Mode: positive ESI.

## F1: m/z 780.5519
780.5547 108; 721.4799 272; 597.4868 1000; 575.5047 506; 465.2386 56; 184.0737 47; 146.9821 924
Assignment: C42H80NNaO8P+; most likely C42H80NO8P as [M+Na]+. No structure assigned. (p = 0.83). Retention 1135 s.
Peak assignments: 780.5547: C42H80NNaO8P+ precursor | 721.4799: C39H71NaO8P+ (C3H9N lost) | 575.5047: C37H67O4+ | 465.2386: C23H39NaO6P+ | 146.9821: C2H5NaO4P+

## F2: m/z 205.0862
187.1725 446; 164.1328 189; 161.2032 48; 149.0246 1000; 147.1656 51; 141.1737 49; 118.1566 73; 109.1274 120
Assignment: Ion formula probably C12H13O3+. A better scan would help confirm this. Retention 1156 s.

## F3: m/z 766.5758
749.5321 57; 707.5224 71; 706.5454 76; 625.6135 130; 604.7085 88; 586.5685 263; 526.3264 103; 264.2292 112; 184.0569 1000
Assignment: Ion formula probably C44H81NO7P+. Retention 1171 s.

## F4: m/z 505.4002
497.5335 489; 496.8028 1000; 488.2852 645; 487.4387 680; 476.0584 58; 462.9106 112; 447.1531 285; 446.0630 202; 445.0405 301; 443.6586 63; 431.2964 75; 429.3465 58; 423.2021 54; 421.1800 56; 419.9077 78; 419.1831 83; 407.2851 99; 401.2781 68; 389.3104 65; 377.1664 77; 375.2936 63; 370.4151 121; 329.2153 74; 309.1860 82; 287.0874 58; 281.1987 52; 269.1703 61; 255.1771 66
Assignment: Ion formula probably C30H53N2O4+. A better scan would help confirm this. Retention 1169 s.

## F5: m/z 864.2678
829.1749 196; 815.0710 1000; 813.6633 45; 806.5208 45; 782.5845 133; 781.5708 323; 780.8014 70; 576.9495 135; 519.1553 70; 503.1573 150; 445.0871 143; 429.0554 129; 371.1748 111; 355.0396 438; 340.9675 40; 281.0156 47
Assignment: Likely siloxane background ion. A better scan would help confirm this. (p = 0.93). Retention 1127 s.

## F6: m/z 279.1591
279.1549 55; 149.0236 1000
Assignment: Tentatively Dibutyl phthalate, CCCCOC(=O)c1ccccc1C(=O)OCCCC or a related isomer (C16H22O4, [M+H]+). Class: Benzene and substituted derivatives. (p = 0.52). Retention 1161 s.
Peak assignments: 149.0236: C8H5O3+
Chance of each structure for C16H22O4 [M+H]+: 52% Dibutyl phthalate, CCCCOC(=O)c1ccccc1C(=O)OCCCC | 7% Diisobutyl phthalate, CC(C)COC(=O)c1ccccc1C(=O)OCC(C)C | 5% Octyl hydrogen phthalate, CCCCCCCCOC(=O)c1ccccc1C(=O)O | 36% not listed

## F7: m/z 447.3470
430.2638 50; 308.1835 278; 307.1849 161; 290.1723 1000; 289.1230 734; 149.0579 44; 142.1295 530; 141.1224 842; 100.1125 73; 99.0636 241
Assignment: Ion formula probably C28H47O4+. A better scan would help confirm this. Much of the strong signal is not assigned to this ion. Retention 1163 s.

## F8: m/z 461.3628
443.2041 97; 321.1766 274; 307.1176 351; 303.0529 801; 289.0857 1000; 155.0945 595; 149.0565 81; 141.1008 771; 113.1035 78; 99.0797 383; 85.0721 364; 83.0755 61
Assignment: Ion formula probably C29H49O4+. A better scan would help confirm this. Much of the strong signal is not assigned to this ion. Retention 1152 s.

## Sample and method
Organism: Homo sapiens
Mass spectrometer: LTQ Velos ETD
Study design: Cerebrospinal fluid from patients with undiagnosed diseases, their relatives and a reference population of people with no known metabolic disease was analysed by lipidomics and metabolomics. Each patient is compared against the reference population to find outlying metabolites and lipids.
Method: LC-MS/MS lipidomics, positive mode
Material: cerebrospinal fluid
Clinical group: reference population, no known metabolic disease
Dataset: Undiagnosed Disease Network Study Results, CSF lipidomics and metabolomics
